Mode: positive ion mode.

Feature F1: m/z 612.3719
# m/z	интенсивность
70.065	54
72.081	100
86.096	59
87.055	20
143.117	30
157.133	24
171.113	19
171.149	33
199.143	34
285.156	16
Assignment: C28H50N7O8+; most likely C28H49N7O8 as [M+H]+. No structure assigned. This scan alone may not settle the call. Estimated probability 0.75. It comes off at 4.2 min.
Assigned peaks: 70.065 C4H8N+; 72.081 C4H10N+; 86.096 C5H12N+; 87.055 C3H7N2O+; 143.117 C7H15N2O+; 157.133 C8H17N2O+; 171.113 C8H15N2O2+; 171.149 C9H19N2O+; 199.143 C10H19N2O2+; 285.156 C12H21N4O4+

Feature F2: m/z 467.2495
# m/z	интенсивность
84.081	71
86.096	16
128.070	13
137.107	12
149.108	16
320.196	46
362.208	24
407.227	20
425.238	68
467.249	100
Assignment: Tentative composition C22H35N4O7+. This scan alone may not settle the call. Estimated probability 0.85. It comes off at 4.2 min.
Assigned peaks: 84.081 C5H10N+; 86.096 C5H12N+; 128.070 C6H10NO2+; 137.107 C8H13N2+; 149.108 C9H13N2+; 320.196 C17H26N3O3+ (loss of C5H9NO4); 362.208 C19H28N3O4+ (loss of C3H7NO3); 407.227 C20H31N4O5+ (loss of C2H4O2); 425.238 C20H33N4O6+ (loss of C2H2O); 467.249 C22H35N4O7+ (precursor)

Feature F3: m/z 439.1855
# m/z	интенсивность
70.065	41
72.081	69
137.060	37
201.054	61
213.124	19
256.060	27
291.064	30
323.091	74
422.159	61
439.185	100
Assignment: C24H27N2O6+; most likely C24H26N2O6 as [M+H]+. No structure assigned. This scan alone may not settle the call. Estimated probability 0.80. It comes off at 4.2 min.
Assigned peaks: 70.065 C4H8N+; 72.081 C4H10N+; 137.060 C8H9O2+; 201.054 C12H9O3+; 213.124 C10H17N2O3+; 256.060 C14H10NO4+ (loss of C10H17NO2); 291.064 C18H11O4+ (loss of C6H16N2O2); 323.091 C19H15O5+ (loss of C5H12N2O); 422.159 C24H24NO6+ (loss of NH3); 439.185 C24H27N2O6+ (precursor)

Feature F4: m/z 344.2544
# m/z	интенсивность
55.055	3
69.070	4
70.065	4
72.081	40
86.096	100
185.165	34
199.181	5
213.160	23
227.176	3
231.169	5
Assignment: Tentatively Val-Leu-Ile, CCC(C)C(NC(=O)C(CC(C)C)NC(=O)C(N)C(C)C)C(=O)O or a related isomer (C17H33N3O4, [M+H]+). Likely class: Polypeptides. Estimated probability 0.52. It comes off at 4.2 min.
Possible structures for C17H33N3O4 [M+H]+ (probability): Val-Ile-Ile, CCC(C)C(NC(=O)C(NC(=O)C(N)C(C)C)C(C)CC)C(=O)O, p=6%; Val-Ile-Leu, CCC(C)C(NC(=O)C(N)C(C)C)C(=O)NC(CC(C)C)C(=O)O, p=4%; Val-Leu-Ile, CCC(C)C(NC(=O)C(CC(C)C)NC(=O)C(N)C(C)C)C(=O)O, p=3%; none of these, p=87%
Assigned peaks: 69.070 C5H9+; 72.081 C4H10N+; 86.096 C5H12N+; 185.165 C10H21N2O+ (loss of C7H13NO3); 199.181 C11H23N2O+ (loss of C6H11NO3); 213.160 C11H21N2O2+ (loss of C6H13NO2); 231.169 C11H23N2O3+ (loss of C6H11NO)

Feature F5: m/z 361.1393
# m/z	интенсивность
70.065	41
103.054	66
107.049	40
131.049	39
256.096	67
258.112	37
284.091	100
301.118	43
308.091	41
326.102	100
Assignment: C18H21N2O6+; most likely C18H20N2O6 as [M+H]+. No structure assigned. This scan alone may not settle the call. Estimated probability 0.74. It comes off at 4.2 min.
Assigned peaks: 70.065 C4H8N+; 103.054 C8H7+; 107.049 C7H7O+; 131.049 C9H7O+; 256.096 C15H14NO3+ (loss of C3H7NO3); 258.112 C15H16NO3+ (loss of C3H5NO3); 284.091 C16H14NO4+ (loss of C2H7NO2); 301.118 C16H17N2O4+ (loss of C2H4O2); 308.091 C18H14NO4+ (loss of 2 H2O + NH3); 326.102 C18H16NO5+ (loss of H2O + NH3)

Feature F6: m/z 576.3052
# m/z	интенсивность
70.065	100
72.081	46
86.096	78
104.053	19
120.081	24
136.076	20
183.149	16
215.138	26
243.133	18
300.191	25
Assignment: Low-mass fragments fit 136.076 C8H10NO+, 120.081 C8H10N+, 86.096 C5H12N+, 72.081 C4H10N+, 70.065 C4H8N+. It comes off at 4.2 min.

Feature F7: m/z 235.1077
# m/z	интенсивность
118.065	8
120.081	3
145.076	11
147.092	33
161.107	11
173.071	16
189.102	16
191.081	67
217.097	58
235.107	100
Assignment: [M+H]+ of C12H14N2O3; best candidate, uncertain: 4-(2-hydroxyethyl)-6,7-dimethyl-1H-quinoxaline-2,3-dione, Cc1cc2[nH]c(=O)c(=O)n(CCO)c2cc1C. Likely class: Diazanaphthalenes. Estimated probability 0.59. It comes off at 4.2 min.
Possible structures for C12H14N2O3 [M+H]+ (probability): 4-(2-hydroxyethyl)-6,7-dimethyl-1H-quinoxaline-2,3-dione, Cc1cc2[nH]c(=O)c(=O)n(CCO)c2cc1C, p=59%; none of these, p=41%
Assigned peaks: 118.065 C8H8N+ (loss of C4H7NO3); 120.081 C8H10N+ (loss of C4H5NO3); 145.076 C9H9N2+ (loss of C3H6O3); 147.092 C9H11N2+ (loss of C3H4O3); 161.107 C10H13N2+ (loss of C2H2O3); 173.071 C10H9N2O+ (loss of C2H6O2); 189.102 C11H13N2O+ (loss of CH2O2); 191.081 C10H11N2O2+ (loss of C2H4O); 217.097 C12H13N2O2+ (loss of H2O); 235.107 C12H15N2O3+ (precursor)

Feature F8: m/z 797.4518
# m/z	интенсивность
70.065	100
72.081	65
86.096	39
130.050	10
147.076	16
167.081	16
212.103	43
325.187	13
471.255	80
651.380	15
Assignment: C35H61N10O11+; most likely C35H60N10O11 as [M+H]+. No structure assigned. Likely class: Polypeptides. Estimated probability 0.76. It comes off at 4.2 min.
Assigned peaks: 70.065 C4H8N+; 72.081 C4H10N+; 86.096 C5H12N+; 130.050 C5H8NO3+; 147.076 C5H11N2O3+; 167.081 C8H11N2O2+; 212.103 C9H14N3O3+

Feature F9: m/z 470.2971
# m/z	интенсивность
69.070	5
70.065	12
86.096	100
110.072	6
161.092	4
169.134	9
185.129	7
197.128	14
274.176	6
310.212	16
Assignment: C22H40N5O6+; most likely C22H39N5O6 as [M+H]+. No structure assigned. This scan alone may not settle the call. Estimated probability 0.77. It comes off at 4.2 min.
Assigned peaks: 69.070 C5H9+; 70.065 C4H8N+; 86.096 C5H12N+; 110.072 C5H8N3+; 161.092 C6H13N2O3+; 169.134 C9H17N2O+; 185.129 C9H17N2O2+; 197.128 C10H17N2O2+; 274.176 C12H24N3O4+ (loss of C10H16N2O2); 310.212 C16H28N3O3+ (loss of C6H12N2O3)

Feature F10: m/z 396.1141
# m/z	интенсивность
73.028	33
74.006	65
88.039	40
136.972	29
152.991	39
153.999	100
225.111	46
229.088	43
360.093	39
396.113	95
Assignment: Tentative composition C15H26NO7S2+. Estimated probability 0.66. It comes off at 4.3 min.
Possible structures for C15H25NO7S2 [M+H]+ (probability): NC(CSSC(CC(=O)CCCCCCCC(=O)O)C(=O)O)C(=O)O (in silico), p=11%; none of these, p=89%
Assigned peaks: 73.028 C3H5O2+; 74.006 C2H4NS+; 88.039 C3H6NO2+; 225.111 C12H17O4+ (loss of C3H9NO3S2); 229.088 C11H17O3S+ (loss of C4H9NO4S); 360.093 C15H22NO5S2+ (loss of 2 H2O); 396.113 C15H26NO7S2+ (precursor)

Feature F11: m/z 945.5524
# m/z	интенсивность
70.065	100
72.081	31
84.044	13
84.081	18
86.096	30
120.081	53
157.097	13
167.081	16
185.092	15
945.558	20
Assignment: C44H73N12O11+; most likely C44H72N12O11 as [M+H]+. No structure assigned. Estimated probability 0.77. It comes off at 4.3 min.
Assigned peaks: 70.065 C4H8N+; 72.081 C4H10N+; 84.044 C4H6NO+; 84.081 C5H10N+; 86.096 C5H12N+; 120.081 C8H10N+; 157.097 C7H13N2O2+; 167.081 C8H11N2O2+; 185.092 C8H13N2O3+; 945.558 C44H73N12O11+ (precursor)

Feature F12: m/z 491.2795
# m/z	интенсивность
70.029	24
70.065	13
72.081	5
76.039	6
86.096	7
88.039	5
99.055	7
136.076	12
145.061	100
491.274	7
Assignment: Low-mass fragments fit 145.061 C5H9N2O3+, 136.076 C8H10NO+, 99.055 C4H7N2O+, 86.096 C5H12N+, 76.039 C2H6NO2+, 72.081 C4H10N+, 70.065 C4H8N+, 70.029 C3H4NO+. Candidate ion formulas, none certain: C24H39N6O3S+, score 0.08. It comes off at 4.3 min.

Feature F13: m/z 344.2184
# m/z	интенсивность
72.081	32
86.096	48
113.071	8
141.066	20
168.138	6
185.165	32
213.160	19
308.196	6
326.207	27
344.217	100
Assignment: C16H30N3O5+; most likely C16H29N3O5 as [M+H]+. No structure assigned. Estimated probability 0.72. It comes off at 4.3 min.
Assigned peaks: 72.081 C4H10N+; 86.096 C5H12N+; 113.071 C5H9N2O+; 141.066 C6H9N2O2+; 168.138 C10H18NO+ (loss of C6H12N2O4); 185.165 C10H21N2O+ (loss of C6H9NO4); 213.160 C11H21N2O2+ (loss of C5H9NO3); 308.196 C16H26N3O3+ (loss of 2 H2O); 326.207 C16H28N3O4+ (loss of H2O); 344.217 C16H30N3O5+ (precursor)

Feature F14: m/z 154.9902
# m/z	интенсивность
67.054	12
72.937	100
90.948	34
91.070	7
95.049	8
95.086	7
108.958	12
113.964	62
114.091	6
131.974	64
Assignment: Likely inorganic or metal-containing ion. Estimated probability 0.80. It comes off at 4.3 min.

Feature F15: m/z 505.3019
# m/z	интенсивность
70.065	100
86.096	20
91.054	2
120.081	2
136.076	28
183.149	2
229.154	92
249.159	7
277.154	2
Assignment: Tentatively CCC(C)C(NC(=O)C1CCCN1C(=O)C(NC(=O)C(N)Cc1ccc(O)cc1)C(C)CC)C(=O)O or a related isomer (C26H40N4O6, [M+H]+). Estimated probability 0.53. It comes off at 4.3 min.
Assigned peaks: 70.065 C4H8N+; 86.096 C5H12N+; 136.076 C8H10NO+; 229.154 C11H21N2O3+; 249.159 C14H21N2O2+

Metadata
Species: Mus musculus
Instrument: Q Exactive
Study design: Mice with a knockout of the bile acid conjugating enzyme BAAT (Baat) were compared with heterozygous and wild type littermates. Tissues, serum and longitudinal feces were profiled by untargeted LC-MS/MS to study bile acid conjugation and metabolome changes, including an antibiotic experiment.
Material: cecum
Extract: 70% methanol
Data set: BAAT knockout mouse metabolome
Repository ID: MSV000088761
